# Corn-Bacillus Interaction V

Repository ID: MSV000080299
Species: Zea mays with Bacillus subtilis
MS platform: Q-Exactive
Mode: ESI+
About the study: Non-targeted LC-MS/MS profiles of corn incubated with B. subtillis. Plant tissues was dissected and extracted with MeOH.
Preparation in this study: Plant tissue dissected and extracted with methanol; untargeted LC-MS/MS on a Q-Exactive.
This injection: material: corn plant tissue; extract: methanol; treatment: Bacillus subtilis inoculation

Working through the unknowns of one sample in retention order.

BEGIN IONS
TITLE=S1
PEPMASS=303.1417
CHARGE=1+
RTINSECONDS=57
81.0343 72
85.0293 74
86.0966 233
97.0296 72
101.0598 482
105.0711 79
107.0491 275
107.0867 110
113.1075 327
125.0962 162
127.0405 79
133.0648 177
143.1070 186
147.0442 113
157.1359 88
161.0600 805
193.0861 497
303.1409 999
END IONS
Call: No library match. Formula: undetermined. Small ions: 143.1070 C8H15O2+, 125.0962 C8H13O+, 113.1075 C6H13N2+, 101.0598 C5H9O2+, 86.0966 C5H12N+, 85.0293 C4H5O2+, 81.0343 C5H5O+. Often a marker: 86.0966 (leucine or isoleucine immonium); isomers are possible.

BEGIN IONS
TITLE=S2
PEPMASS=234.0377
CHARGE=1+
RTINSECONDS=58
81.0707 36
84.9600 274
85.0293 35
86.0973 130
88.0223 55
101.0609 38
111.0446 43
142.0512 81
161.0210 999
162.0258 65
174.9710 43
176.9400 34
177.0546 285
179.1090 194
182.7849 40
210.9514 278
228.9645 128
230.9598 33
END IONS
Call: Composition C9H9NNaO5+; not identified further. Another ion of the same compound would help confirm this. Much of the strong signal is not assigned to this ion.

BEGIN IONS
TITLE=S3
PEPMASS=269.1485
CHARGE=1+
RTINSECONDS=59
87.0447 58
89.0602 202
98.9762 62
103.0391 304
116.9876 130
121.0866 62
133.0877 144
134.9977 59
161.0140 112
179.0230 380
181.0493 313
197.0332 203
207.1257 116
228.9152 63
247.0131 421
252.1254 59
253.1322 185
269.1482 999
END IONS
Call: Ion formula probably C13H21N2O4+. A better scan would help confirm this.

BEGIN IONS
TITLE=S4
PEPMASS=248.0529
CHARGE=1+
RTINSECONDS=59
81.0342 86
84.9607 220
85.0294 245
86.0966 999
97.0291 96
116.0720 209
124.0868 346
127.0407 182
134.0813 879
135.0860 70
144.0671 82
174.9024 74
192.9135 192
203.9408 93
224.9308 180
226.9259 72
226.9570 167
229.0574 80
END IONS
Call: Ion formula probably C10H11NNaO5+. Another ion of the same compound would help confirm this. Much of the strong signal is not assigned to this ion.

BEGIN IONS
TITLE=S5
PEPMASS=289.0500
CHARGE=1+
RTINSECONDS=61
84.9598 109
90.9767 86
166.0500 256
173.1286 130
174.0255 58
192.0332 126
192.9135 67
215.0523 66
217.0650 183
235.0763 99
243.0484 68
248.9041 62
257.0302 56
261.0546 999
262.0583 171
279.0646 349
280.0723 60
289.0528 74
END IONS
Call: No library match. Formula: undetermined. Losses from the precursor: CO to 261.0546.

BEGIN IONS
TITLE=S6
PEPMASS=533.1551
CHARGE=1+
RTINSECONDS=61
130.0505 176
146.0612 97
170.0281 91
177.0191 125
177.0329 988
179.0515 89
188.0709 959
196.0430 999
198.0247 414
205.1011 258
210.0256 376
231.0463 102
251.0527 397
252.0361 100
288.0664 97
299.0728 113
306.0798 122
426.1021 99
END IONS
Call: Likely formula C20H28N4O11S ([M+H]+, ion C20H29N4O11S+). Class: Carboxylic acids and derivatives. A better scan would help confirm this.
Annotated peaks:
- m/z 426.1021 C18H20NO11+
- m/z 306.0798 C15H16NO4S+
- m/z 252.0361 C7H10NO9+
- m/z 251.0527 C16H11OS+
- m/z 231.0463 C4H11N2O9+
- m/z 210.0256 C5H8NO8+
- m/z 198.0247 C4H8NO8+
- m/z 196.0430 C9H10NO2S+
- m/z 188.0709 C11H10NO2+
- m/z 177.0191 C9H5O4+
- m/z 130.0505 C5H8NO3+

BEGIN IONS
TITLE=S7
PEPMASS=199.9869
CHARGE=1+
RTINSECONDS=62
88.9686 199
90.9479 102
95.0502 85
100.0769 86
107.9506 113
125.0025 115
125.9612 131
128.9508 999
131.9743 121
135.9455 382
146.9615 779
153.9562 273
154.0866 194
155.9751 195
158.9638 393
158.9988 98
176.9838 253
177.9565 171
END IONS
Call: Reads as inorganic or metal-containing ion.

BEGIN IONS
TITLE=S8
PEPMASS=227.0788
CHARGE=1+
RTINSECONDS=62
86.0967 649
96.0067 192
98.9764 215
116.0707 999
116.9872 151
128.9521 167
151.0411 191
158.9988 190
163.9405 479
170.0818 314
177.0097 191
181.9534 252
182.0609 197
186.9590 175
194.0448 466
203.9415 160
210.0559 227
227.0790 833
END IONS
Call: Composition C11H12N2NaO2+; not identified further. Another ion of the same compound would help confirm this.

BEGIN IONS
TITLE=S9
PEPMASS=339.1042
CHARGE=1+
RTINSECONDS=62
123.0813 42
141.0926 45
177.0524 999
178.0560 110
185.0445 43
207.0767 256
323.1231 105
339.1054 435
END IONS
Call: Likely formula C14H20O8 ([M+Na]+, ion C14H20NaO8+). A better scan would help confirm this.
Annotated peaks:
- m/z 339.1054 C14H20NaO8+ precursor
- m/z 185.0445 C8H9O5+
- m/z 177.0524 C8H10NaO3+
- m/z 123.0813 C8H11O+

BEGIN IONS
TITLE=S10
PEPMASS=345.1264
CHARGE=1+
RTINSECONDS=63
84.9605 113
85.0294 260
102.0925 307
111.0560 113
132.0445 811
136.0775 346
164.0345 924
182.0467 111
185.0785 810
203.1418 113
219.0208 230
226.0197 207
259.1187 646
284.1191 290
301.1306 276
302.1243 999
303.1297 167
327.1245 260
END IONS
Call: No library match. Formula: undetermined. Small ions: 111.0560 C5H7N2O+.

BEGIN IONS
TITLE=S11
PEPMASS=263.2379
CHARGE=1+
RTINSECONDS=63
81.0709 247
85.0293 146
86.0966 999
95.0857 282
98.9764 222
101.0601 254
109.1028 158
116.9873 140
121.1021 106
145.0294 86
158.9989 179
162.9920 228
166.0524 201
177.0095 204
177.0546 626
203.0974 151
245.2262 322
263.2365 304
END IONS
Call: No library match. Formula: undetermined. Losses from the precursor: H2O to 245.2262. Small ions: 121.1021 C9H13+, 95.0857 C7H11+.

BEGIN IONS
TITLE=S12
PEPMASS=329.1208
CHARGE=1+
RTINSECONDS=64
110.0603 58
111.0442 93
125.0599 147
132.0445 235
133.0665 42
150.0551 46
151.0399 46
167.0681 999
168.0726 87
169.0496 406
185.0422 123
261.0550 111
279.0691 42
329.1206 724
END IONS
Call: Likely formula C13H22O8 ([M+Na]+, ion C13H22NaO8+).
Annotated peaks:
- m/z 329.1206 C13H22NaO8+ precursor
- m/z 185.0422 C6H10NaO5+
- m/z 169.0496 C8H9O4+
- m/z 167.0681 C7H12NaO3+
- m/z 151.0399 C8H7O3+
- m/z 125.0599 C7H9O2+
- m/z 111.0442 C6H7O2+

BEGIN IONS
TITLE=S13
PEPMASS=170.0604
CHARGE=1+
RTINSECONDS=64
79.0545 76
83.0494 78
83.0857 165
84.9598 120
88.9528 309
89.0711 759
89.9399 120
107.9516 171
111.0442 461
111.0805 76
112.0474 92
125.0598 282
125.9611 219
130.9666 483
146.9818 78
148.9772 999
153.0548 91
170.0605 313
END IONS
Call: Composition C11H8NO+; not identified further. Another ion of the same compound would help confirm this. Much of the strong signal is not assigned to this ion.

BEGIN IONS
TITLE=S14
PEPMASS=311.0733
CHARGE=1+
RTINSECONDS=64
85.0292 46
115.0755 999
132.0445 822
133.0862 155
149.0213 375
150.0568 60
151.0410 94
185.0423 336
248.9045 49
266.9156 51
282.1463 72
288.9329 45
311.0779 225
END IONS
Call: Likely formula C12H16O8 ([M+Na]+, ion C12H16NaO8+).
Annotated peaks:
- m/z 185.0423 C6H10NaO5+
- m/z 149.0213 C6H6NaO3+
- m/z 133.0862 C6H13O3+
- m/z 115.0755 C6H11O2+
- m/z 85.0292 C4H5O2+

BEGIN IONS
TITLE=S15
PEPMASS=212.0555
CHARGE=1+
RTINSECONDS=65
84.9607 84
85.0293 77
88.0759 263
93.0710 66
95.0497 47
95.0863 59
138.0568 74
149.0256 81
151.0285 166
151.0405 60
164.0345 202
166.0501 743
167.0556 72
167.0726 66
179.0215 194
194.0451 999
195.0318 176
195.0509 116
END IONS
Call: Likely DIMBOA, COc1ccc2c(c1)OC(O)C(=O)N2O (C9H9NO5, [M+H]+). Class: Benzoxazines.
Candidates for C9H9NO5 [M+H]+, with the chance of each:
- DIMBOA, COc1ccc2c(c1)OC(O)C(=O)N2O (0.76)
- something else (0.24)
Annotated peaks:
- m/z 194.0451 C9H8NO4+
- m/z 179.0215 C8H5NO4+•
- m/z 166.0501 C8H8NO3+
- m/z 164.0345 C8H6NO3+
- m/z 95.0497 C6H7O+
- m/z 85.0293 C4H5O2+

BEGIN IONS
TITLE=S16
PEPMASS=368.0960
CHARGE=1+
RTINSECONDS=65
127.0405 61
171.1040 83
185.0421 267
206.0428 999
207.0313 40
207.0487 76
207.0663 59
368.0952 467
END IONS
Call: Likely formula C14H19NO9 ([M+Na]+, ion C14H19NNaO9+). Another ion of the same compound would help confirm this.
Annotated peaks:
- m/z 368.0952 C14H19NNaO9+ precursor
- m/z 207.0663 C11H11O4+
- m/z 206.0428 C8H9NNaO4+
- m/z 185.0421 C6H10NaO5+

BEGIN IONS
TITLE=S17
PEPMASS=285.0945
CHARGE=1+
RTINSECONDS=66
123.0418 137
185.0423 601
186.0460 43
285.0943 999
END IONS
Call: Ion formula probably C11H18NaO7+.
Candidates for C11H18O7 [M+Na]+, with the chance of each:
- CC(C)=CC(=O)OC1OC(CO)C(O)C(O)C1O (0.12)
- CC=C(C)C(=O)OC1OC(CO)C(O)C(O)C1O (in silico) (0.05)
- something else (0.83)
Annotated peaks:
- m/z 285.0943 C11H18NaO7+ precursor
- m/z 185.0423 C6H10NaO5+
- m/z 123.0418 C5H8NaO2+

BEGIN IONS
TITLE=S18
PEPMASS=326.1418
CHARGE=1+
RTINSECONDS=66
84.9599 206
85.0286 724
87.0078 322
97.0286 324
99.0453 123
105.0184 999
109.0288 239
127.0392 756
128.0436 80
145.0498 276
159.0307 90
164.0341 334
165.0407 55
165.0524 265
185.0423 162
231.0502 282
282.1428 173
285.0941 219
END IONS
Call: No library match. Formula candidates: C16H24NO4S+, score 0.19. Small ions: 127.0392 C6H7O3+, 109.0288 C6H5O2+, 105.0184 C3H5O4+, 97.0286 C5H5O2+, 87.0078 C3H3O3+, 85.0286 C4H5O2+.

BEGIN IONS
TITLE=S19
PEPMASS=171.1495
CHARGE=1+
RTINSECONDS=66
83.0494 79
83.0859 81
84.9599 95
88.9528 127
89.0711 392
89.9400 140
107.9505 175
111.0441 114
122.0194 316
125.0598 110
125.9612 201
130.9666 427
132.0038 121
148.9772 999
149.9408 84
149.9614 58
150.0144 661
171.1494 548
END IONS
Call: Ion formula probably C9H19N2O+. A better scan would help confirm this. Much of the strong signal is not assigned to this ion.

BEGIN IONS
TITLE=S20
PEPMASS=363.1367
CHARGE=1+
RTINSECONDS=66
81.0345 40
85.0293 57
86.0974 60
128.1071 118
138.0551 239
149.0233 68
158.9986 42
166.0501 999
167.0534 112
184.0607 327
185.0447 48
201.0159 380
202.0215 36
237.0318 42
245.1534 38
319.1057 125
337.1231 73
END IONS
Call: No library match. Formula: undetermined. Small ions: 138.0551 C7H8NO2+, 128.1071 C7H14NO+, 85.0293 C4H5O2+.

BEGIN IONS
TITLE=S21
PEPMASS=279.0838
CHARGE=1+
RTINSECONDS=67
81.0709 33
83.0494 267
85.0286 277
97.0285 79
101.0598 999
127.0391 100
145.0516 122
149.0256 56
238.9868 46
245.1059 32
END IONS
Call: [M+Na]+ of C12H16O6; a weak lead is phenylglucoside, OCC1OC(Oc2ccccc2)C(O)C(O)C1O or something close to it. Another ion of the same compound would help confirm this.
Annotated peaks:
- m/z 127.0391 C6H7O3+
- m/z 101.0598 C5H9O2+
- m/z 97.0285 C5H5O2+
- m/z 85.0286 C4H5O2+
- m/z 83.0494 C5H7O+

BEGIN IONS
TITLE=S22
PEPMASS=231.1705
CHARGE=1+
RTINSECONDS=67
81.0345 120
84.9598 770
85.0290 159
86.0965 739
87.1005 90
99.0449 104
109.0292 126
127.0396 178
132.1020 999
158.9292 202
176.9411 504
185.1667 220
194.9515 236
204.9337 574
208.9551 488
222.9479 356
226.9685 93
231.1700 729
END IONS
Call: Likely formula C11H22N2O3 ([M+H]+, ion C11H23N2O3+).

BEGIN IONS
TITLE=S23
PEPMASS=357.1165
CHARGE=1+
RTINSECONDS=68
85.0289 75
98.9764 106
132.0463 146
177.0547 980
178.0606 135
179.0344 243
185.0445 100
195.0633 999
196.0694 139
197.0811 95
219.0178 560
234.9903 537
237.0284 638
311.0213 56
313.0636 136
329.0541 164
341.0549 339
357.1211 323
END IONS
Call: Ion formula probably C14H22NaO9+. A better scan would help confirm this.

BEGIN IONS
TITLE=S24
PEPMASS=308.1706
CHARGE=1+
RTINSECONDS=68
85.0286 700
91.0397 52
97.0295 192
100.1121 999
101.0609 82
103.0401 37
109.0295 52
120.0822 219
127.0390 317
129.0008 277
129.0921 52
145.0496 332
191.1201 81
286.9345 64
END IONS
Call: Ion formula probably C13H26NO7+.
Annotated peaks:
- m/z 145.0496 C6H9O4+
- m/z 129.0921 C7H13O2+
- m/z 127.0390 C6H7O3+
- m/z 100.1121 C6H14N+
- m/z 91.0397 C3H7O3+
- m/z 85.0286 C4H5O2+

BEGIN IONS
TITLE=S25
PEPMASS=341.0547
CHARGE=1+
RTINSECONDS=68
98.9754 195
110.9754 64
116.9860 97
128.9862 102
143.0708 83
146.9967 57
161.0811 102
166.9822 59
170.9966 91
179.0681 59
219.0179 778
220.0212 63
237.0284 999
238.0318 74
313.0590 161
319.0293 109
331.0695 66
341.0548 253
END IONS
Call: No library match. Formula candidates: C12H13N4O6S+, score 0.50. Top candidate: [M+H]+ of C12H12N4O6S. Assuming C12H13N4O6S+: fragment formulas: 313.0590 C11H13N4O5S+, 237.0284 C5H9N4O5S+, 219.0179 C5H7N4O4S+, 110.9754 CH3O4S+, 98.9754 H3O4S+. Losses from the precursor: CO to 313.0590.
